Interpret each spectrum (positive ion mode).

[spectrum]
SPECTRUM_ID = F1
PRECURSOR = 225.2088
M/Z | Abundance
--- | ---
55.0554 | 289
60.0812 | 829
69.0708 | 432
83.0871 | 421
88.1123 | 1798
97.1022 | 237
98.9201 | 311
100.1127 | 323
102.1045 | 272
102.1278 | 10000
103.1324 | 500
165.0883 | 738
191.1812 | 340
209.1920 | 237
Fragments with one fitting formula: 102.1278 C6H16N+, 88.1123 C5H14N+, 60.0812 C3H10N+. RT = 6.9 min Collision energy 40.

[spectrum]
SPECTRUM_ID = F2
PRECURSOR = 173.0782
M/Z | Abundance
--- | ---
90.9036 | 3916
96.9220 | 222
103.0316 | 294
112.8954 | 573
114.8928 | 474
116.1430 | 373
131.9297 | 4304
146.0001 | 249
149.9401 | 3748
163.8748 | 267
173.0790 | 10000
Reads as inorganic or metal-containing ion. RT = 6.9 min Collision energy 40.

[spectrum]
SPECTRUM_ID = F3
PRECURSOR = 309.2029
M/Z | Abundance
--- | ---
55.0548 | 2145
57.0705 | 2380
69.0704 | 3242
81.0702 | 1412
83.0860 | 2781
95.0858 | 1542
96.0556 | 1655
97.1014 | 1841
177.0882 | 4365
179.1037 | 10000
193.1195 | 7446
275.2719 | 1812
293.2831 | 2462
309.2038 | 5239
Ion formula probably C16H30NaO4+. This spectrum alone may not be enough to confirm it. RT = 6.9 min Collision energy 40.

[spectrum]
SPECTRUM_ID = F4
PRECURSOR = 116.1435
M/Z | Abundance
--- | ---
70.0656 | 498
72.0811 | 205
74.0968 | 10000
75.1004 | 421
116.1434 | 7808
Losses from the precursor: C3H6 to 74.0968. C7H18N+; most likely C7H17N as [M+H]+. No structure assigned. Likely class: Organonitrogen compounds. RT = 6.9 min Collision energy 40.
Structure candidates for C7H17N [M+H]+, most likely first: Butylisopropylamine, CCCCNC(C)C 17%; methanidyl(dipropyl)azanium, [CH2-][NH+](CCC)CCC 3%; not listed 80%

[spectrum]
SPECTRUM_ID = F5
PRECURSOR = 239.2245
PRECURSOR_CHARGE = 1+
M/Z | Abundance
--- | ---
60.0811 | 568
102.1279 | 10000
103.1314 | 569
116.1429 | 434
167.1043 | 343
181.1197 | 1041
Fragments with one fitting formula: 102.1279 C6H16N+, 60.0811 C3H10N+. RT = 6.9 min Collision energy 40.

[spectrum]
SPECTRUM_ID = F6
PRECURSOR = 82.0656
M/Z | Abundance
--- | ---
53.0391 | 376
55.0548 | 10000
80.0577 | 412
Losses from the precursor: HCN to 55.0548. Ion formula probably C5H8N+. RT = 6.9 min Collision energy 40.

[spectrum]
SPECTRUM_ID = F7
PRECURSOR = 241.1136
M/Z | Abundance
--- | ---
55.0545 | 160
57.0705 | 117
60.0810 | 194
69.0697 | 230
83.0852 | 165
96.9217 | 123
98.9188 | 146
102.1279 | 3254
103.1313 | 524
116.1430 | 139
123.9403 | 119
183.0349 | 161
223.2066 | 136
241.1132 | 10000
Fragments with one fitting formula: 83.0852 C6H11+, 60.0810 C3H10N+. The spectrum may be mixed. RT = 6.9 min Collision energy 40.

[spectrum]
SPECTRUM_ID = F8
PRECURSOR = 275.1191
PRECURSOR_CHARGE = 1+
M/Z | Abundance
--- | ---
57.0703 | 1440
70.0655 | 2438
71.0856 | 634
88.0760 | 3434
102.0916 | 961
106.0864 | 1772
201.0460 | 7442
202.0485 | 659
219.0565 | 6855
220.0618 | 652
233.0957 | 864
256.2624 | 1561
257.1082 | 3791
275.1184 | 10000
Losses from the precursor: H2O to 257.1082, C4H8 to 219.0565. Fragments with one fitting formula: 106.0864 C4H12NO2+, 102.0916 C5H12NO+, 88.0760 C4H10NO+, 71.0856 C5H11+, 70.0655 C4H8N+, 57.0703 C4H9+. Often a marker: 70.0655 (proline immonium); isomers are possible. RT = 6.9 min Collision energy 40.

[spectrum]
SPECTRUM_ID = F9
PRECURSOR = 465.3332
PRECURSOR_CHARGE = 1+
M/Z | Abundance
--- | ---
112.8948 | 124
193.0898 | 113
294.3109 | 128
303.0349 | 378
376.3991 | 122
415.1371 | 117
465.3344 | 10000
The ion is C26H50KO4+. This ion alone may not settle the call. RT = 6.9 min Collision energy 40.

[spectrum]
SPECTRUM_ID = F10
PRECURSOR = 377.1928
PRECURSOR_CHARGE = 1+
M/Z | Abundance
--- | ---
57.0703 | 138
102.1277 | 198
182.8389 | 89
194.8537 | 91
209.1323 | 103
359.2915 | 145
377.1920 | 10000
The ion is C16H34KO7+. This ion alone may not settle the call. RT = 6.9 min Collision energy 40.

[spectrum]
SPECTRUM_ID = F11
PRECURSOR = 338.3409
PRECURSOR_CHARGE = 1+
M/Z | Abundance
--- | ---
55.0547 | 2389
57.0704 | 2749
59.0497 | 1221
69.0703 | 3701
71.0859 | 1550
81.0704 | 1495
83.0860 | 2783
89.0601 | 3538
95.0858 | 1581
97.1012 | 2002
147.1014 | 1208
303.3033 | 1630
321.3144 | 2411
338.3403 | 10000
Losses from the precursor: NH3 to 321.3144. A weak lead: FA 22:1 amide, C22H43NO, [M+H]+. RT = 6.9 min Collision energy 40.

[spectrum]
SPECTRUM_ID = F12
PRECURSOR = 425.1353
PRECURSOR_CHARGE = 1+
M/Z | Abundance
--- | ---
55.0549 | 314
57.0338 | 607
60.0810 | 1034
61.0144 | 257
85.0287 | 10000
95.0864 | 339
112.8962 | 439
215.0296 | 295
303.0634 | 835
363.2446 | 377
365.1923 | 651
[M+K]+ of C22H26O6; best candidate, uncertain: Cc1ccc(C2OC3COC(c4ccc(C)cc4)OC3C(C(O)CO)O2)cc1. This ion alone may not settle the call. RT = 6.9 min Collision energy 40.

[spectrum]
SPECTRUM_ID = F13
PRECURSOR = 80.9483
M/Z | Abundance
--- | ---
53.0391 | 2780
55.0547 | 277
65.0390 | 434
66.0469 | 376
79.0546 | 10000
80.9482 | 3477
Not annotated. RT = 7.0 min Collision energy 40.

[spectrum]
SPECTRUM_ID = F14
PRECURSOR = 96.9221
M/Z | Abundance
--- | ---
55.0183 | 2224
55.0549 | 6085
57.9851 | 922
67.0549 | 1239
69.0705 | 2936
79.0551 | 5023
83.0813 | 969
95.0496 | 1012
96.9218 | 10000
Unassigned. RT = 6.9 min Collision energy 40.

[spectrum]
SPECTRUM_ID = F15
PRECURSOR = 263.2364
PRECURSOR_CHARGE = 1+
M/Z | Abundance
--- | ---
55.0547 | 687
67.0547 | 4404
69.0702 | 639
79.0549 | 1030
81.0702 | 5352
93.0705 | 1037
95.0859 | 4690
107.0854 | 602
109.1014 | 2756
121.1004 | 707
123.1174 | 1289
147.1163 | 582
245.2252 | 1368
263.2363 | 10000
Fragment formulas: 109.1014 C8H13+, 95.0859 C7H11+, 81.0702 C6H9+, 67.0547 C5H7+. The ion is C18H31O+. Likely class: Fatty Acyls. RT = 6.9 min Collision energy 40.

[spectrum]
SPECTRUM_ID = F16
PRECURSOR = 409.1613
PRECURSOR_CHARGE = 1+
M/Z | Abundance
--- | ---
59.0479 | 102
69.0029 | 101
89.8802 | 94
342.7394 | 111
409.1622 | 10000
Ion formula probably C22H26NaO6+. This ion alone may not settle the call. RT = 6.9 min Collision energy 40.

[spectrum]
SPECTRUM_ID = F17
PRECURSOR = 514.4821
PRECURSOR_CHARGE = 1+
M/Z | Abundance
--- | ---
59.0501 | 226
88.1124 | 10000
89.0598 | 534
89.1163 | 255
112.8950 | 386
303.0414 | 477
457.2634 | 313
Ion formula probably C31H64NO4+. A better scan would help confirm this. RT = 6.9 min Collision energy 40.

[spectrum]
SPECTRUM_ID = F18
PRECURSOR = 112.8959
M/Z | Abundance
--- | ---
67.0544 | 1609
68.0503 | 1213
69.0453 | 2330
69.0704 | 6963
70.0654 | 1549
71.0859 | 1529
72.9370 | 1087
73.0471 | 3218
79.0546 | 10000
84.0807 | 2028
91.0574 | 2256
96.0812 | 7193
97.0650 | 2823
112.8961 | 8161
Not annotated. The spectrum may be mixed. RT = 6.9 min Collision energy 40.

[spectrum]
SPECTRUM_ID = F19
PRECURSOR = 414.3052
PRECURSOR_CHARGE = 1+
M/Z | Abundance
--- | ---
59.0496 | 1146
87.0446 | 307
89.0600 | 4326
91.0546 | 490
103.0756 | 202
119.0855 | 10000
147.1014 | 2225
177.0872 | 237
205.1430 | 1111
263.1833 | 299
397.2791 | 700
Peaks explained: 119.0855 C9H11+, 89.0600 C4H9O2+. C19H44NO8+; most likely C19H40O8 as [M+NH4]+. No structure assigned. RT = 6.9 min Collision energy 40.

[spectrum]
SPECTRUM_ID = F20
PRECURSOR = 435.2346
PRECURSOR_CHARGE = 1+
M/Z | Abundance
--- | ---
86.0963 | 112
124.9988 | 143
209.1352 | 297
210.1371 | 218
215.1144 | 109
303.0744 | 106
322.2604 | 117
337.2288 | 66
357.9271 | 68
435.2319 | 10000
Fragments with one fitting formula: 86.0963 C5H12N+. Often a marker: 86.0963 (leucine or isoleucine immonium); isomers are possible. RT = 6.9 min Collision energy 40.

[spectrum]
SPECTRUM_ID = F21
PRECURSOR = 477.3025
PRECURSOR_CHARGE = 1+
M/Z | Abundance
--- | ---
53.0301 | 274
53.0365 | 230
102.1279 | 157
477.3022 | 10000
The ion is C22H46NaO9+. This ion alone may not settle the call. RT = 6.9 min Collision energy 40.

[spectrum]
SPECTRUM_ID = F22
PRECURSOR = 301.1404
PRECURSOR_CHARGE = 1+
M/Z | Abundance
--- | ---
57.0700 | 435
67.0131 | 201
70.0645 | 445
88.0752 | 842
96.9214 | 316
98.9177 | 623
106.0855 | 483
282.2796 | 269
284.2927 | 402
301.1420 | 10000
Fragments with one fitting formula: 88.0752 C4H10NO+, 57.0700 C4H9+. RT = 6.9 min Collision energy 40.

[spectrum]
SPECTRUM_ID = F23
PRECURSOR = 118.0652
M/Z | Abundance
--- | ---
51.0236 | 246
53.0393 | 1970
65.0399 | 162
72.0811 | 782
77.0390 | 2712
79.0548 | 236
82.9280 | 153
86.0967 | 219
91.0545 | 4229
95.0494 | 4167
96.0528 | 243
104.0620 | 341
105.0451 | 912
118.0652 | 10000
Losses from the precursor: HCN to 91.0545. Main product ions: 91.0545 C7H7+, 77.0390 C6H5+, 53.0393 C4H5+, 51.0236 C4H3+. Ion formula probably C8H8N+. RT = 6.9 min Collision energy 40.

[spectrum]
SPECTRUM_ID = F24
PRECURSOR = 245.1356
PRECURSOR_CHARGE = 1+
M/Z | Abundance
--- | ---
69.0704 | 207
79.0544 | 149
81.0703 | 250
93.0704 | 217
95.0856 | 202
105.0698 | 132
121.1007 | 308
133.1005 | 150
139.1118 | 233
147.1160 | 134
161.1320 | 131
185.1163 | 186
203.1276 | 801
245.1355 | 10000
Fragments with one fitting formula: 105.0698 C8H9+, 95.0856 C7H11+, 93.0704 C7H9+, 81.0703 C6H9+, 79.0544 C6H7+, 69.0704 C5H9+. RT = 6.9 min Collision energy 40.

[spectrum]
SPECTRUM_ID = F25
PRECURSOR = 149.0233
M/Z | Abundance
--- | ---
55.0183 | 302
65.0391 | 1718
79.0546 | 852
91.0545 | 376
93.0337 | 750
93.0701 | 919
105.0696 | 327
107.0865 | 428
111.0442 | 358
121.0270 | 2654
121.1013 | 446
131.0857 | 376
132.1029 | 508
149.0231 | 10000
Fragments with one fitting formula: 93.0337 C6H5O+, 65.0391 C5H5+, 55.0183 C3H3O+. RT = 6.9 min Collision energy 40.

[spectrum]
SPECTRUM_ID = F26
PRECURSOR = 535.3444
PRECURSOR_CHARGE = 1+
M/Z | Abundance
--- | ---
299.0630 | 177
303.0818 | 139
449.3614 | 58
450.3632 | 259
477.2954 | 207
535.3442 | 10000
Reads as siloxane background ion. A better scan would help confirm this. RT = 6.9 min Collision energy 40.

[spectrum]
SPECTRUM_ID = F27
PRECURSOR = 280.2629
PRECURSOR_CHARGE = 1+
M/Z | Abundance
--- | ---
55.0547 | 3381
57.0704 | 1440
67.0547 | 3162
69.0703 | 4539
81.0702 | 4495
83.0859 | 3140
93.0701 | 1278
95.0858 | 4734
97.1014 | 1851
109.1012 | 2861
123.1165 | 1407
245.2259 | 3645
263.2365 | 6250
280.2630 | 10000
Losses from the precursor: NH3 to 263.2365, H2O + NH3 to 245.2259. Fragment formulas: 263.2365 C18H31O+, 95.0858 C7H11+. A weak lead: FA 18:2 amide, C18H33NO, [M+H]+. RT = 6.9 min Collision energy 40.

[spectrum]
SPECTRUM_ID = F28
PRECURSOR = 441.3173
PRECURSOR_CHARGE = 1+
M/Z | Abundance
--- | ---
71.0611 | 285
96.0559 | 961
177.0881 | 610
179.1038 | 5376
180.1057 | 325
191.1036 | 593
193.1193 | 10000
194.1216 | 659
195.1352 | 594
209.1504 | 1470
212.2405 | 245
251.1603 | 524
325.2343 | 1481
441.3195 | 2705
Fragments with one fitting formula: 96.0559 C4H6N3+. Candidate ion formulas, none certain: C21H41N6O4+, score 0.18. RT = 6.9 min Collision energy 40.

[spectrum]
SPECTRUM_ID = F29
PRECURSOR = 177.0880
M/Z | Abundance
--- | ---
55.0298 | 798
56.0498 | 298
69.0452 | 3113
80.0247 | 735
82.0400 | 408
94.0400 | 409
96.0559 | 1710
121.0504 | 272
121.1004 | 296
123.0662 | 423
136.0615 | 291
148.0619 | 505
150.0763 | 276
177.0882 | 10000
Main product ions: 96.0559 C4H6N3+, 80.0247 C3H2N3+, 69.0452 C3H5N2+, 55.0298 C2H3N2+. C7H9N6+; most likely C7H8N6 as [M+H]+. No structure assigned. RT = 6.9 min Collision energy 40.

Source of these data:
Organism or sample type: Homo sapiens
Instrument: Thermo Orbitrap Exploris 120
Method: positive ion mode, C18
Material: whole blood
This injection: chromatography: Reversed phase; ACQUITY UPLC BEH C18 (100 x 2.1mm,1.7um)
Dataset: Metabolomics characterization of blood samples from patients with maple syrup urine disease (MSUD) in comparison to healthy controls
